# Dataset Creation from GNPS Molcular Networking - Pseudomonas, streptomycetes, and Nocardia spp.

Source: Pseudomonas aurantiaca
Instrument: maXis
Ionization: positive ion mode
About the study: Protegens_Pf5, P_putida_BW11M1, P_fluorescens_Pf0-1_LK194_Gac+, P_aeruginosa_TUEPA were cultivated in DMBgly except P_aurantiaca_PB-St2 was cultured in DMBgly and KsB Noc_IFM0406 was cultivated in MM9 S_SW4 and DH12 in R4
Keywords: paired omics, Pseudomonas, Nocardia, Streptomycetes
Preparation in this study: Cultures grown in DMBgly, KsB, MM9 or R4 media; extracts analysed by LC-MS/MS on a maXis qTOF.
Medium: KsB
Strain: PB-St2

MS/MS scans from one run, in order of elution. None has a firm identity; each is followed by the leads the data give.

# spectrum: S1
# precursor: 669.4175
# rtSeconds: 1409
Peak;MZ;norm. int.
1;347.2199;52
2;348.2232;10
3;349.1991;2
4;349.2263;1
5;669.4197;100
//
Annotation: Likely formula C34H62O11 ([M+Na]+, ion C34H62NaO11+). This ion alone may not settle the call. Confidence 0.84.
Peak assignments: m/z 669.4197 precursor; m/z 347.2199 C19H32NaO4+

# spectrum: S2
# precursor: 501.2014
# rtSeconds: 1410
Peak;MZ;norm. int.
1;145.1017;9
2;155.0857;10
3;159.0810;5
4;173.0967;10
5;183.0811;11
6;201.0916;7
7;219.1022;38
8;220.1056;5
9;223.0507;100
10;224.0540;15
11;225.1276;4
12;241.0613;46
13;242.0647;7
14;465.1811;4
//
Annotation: Small ions: 155.0857 C12H11+, 145.1017 C11H13+. Ranked ion formulas (unconfirmed): C21H33N4O8S+ (98% of fragment height).

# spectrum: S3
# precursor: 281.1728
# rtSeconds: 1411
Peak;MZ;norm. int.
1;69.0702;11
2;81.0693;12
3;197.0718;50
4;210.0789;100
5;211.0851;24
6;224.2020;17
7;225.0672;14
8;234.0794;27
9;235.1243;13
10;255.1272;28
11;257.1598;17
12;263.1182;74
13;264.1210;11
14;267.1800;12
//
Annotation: Small ions: 69.0702 C5H9+.

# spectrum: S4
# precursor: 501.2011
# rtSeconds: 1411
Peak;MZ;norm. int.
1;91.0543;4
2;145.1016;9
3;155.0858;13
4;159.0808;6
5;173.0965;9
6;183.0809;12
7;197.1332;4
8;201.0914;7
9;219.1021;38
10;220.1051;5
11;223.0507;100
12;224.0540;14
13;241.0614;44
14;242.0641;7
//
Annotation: Small ions: 155.0858 C12H11+, 145.1016 C11H13+. Ranked ion formulas (unconfirmed): C21H33N4O8S+ (100% of fragment height).

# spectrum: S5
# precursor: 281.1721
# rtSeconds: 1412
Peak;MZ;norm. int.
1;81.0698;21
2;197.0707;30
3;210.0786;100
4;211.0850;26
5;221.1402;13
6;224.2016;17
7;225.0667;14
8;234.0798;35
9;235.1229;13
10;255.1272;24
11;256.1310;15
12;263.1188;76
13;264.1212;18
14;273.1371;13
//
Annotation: Small ions: 81.0698 C6H9+.

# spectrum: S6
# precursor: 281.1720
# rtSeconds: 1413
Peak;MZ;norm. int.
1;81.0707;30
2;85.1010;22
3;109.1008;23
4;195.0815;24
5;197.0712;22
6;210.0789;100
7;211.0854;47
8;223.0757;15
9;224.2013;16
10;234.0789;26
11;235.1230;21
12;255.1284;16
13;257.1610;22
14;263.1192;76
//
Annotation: Small ions: 109.1008 C8H13+, 85.1010 C6H13+, 81.0707 C6H9+.

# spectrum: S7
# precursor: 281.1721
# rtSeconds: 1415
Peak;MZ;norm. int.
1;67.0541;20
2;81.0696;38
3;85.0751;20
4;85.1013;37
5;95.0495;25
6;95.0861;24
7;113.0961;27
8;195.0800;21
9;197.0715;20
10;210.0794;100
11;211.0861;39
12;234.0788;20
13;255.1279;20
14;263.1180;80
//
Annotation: Small ions: 113.0961 C7H13O+, 95.0861 C7H11+, 85.1013 C6H13+, 81.0696 C6H9+, 67.0541 C5H7+.

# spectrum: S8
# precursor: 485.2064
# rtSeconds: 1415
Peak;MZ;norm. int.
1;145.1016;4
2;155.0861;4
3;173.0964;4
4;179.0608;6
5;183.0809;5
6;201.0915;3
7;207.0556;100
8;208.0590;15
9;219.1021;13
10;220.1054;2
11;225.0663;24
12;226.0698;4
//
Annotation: Ranked ion formulas (unconfirmed): C21H33N4O7S+ (100% of fragment height).
